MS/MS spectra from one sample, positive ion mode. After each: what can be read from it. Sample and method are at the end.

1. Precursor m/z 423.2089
114.0915 / 4 [C6H12NO+], 120.0810 / 2 [C8H10N+], 136.0759 / 1 [C8H10NO+], 158.1175 / 2 [C8H16NO2+], 166.0885 / 1, 257.1355 / 2, 275.1460 / 14 [C11H24NaO6+ (loss of C8H8N2O)], 276.1490 / 2, 303.1005 / 2, 423.2095 / 100 [C19H32N2NaO7+ (precursor)]
-> Ion formula probably C19H32N2NaO7+. Another ion of the same compound would help confirm this. (p = 0.66). tR 2.6 min.

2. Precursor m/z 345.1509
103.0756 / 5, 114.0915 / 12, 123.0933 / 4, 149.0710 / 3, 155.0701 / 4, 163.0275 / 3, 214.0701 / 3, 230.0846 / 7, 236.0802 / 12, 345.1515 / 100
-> Ion formula probably C14H26NaO8+. This scan alone may not settle the call. tR 2.6 min.

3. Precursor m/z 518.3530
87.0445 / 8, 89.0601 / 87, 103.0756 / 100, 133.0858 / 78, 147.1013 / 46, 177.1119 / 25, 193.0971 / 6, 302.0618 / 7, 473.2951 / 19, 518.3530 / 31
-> Candidate ion formulas, none certain: C27H52NO6S+ 0.51. The first would be C27H51NO6S as [M+H]+. Assuming C27H52NO6S+: fragment formulas: 473.2951 C25H45O6S+, 147.1013 C7H15O3+, 103.0756 C5H11O2+, 87.0445 C4H7O2+. Mass differences fit C2H7N to 473.2951. tR 2.6 min.

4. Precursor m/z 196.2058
83.0860 / 6 [C6H11+ (piece *C1CCCCC1)], 114.1279 / 20 [C7H16N+ (piece *N(C)C1CCCCC1)], 115.1312 / 2, 196.2058 / 100 [C13H26N+ (precursor)]
-> Likely N,N-Dicyclohexylmethylamine, CN(C1CCCCC1)C1CCCCC1 (C13H25N, [M+H]+). Class: Organonitrogen compounds. (p = 0.88). tR 2.6 min.
Structure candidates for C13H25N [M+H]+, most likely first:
  N,N-Dicyclohexylmethylamine, CN(C1CCCCC1)C1CCCCC1, p=0.88
  N-hept-6-enylcyclohexanamine, C=CCCCCCNC1CCCCC1, p=0.05
  none of these, p=0.07

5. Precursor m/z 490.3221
87.0445 / 6 [C4H7O2+], 89.0602 / 88 [C4H9O2+], 90.0634 / 4, 103.0757 / 100 [C5H11O2+ (piece *CCOCCOC)], 104.0789 / 6, 133.0859 / 63 [C6H13O3+], 134.0892 / 4, 147.1014 / 40 [C7H15O3+ (piece *CCOCCOCCOC)], 177.1120 / 19 [C8H17O4+], 473.2951 / 11 [C21H45O11+ (loss of NH3)]
-> Likely COCCOCCOCCOCCOCCOCCOCCOCCOCCOCCO (C21H44O11, [M+NH4]+). Class: Organooxygen compounds. (p = 0.75). tR 2.7 min.
Structure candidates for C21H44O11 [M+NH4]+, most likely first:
  COCCOCCOCCOCCOCCOCCOCCOCCOCCOCCO, p=0.75
  none of these, p=0.25

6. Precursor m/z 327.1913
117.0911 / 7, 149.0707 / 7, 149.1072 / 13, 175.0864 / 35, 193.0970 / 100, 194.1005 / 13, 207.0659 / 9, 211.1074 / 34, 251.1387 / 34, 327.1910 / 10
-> Candidate ion formulas, none certain: C16H27N2O5+ 0.10. By mass alone: 149.1072 C9H13N2+. tR 2.7 min.

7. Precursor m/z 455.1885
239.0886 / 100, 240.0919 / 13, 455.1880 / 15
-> Likely metal adduct ion. (p = 0.53). tR 2.7 min.

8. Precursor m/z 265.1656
100.0760 / 42 [C5H10NO+ (loss of C8H11N3O)], 111.0442 / 97 [C6H7O2+ (loss of C7H14N4)], 115.0755 / 52 [C6H11O2+ (loss of C7H10N4)], 143.0701 / 75, 155.0700 / 37, 161.0806 / 55, 173.0806 / 43, 187.0962 / 61, 217.1067 / 100, 265.1654 / 51 [C13H21N4O2+ (precursor)]
-> Ion formula probably C13H21N4O2+. (p = 0.51). tR 2.7 min.

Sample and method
Organism or sample type: Homo sapiens
MS platform: Q Exactive
Study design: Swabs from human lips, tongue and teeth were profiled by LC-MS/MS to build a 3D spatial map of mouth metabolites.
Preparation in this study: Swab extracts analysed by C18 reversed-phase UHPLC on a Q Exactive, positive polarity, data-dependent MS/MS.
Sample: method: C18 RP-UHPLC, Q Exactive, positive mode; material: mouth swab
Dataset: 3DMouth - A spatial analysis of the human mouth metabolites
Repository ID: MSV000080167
